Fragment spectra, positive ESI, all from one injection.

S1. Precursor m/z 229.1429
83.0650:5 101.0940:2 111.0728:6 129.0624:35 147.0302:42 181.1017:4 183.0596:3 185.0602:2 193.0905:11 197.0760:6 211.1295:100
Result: Tentative composition C12H21O4+. A better scan would help confirm this. RT 581 s.

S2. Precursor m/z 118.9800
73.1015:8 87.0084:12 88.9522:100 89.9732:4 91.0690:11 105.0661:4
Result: Reads as inorganic or metal-containing ion. A better scan would help confirm this. (p = 0.78). RT 582 s.

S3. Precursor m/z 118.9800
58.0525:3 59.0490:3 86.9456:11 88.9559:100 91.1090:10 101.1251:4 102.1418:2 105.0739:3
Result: Reads as inorganic or metal-containing ion. A better scan would help confirm this. (p = 0.78). RT 584 s.

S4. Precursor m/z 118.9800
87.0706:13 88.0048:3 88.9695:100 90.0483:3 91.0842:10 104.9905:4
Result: Reads as inorganic or metal-containing ion. A better scan would help confirm this. (p = 0.78). RT 583 s.

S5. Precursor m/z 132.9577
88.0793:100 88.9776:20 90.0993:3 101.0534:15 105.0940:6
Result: Reads as inorganic or metal-containing ion. A better scan would help confirm this. (p = 0.70). RT 583 s.

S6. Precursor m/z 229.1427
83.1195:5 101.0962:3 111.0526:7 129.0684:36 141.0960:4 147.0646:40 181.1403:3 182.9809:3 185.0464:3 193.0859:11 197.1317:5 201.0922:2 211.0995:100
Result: The ion is C12H21O4+. A better scan would help confirm this. Much of the strong signal is not assigned to this ion. RT 583 s.

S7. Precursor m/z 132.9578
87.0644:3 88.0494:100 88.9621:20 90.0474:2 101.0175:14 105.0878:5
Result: Reads as inorganic or metal-containing ion. A better scan would help confirm this. (p = 0.73). RT 582 s.

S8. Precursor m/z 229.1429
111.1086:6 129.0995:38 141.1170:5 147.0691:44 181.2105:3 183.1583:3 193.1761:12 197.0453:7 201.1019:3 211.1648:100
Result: Tentative composition C12H21O4+. A better scan would help confirm this. Much of the strong signal is not assigned to this ion. RT 582 s.

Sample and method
Organism or sample type: Homo sapiens
MS platform: LTQ Orbitrap Velos (Thermo Scientific)
Material: maternal plasma
Study: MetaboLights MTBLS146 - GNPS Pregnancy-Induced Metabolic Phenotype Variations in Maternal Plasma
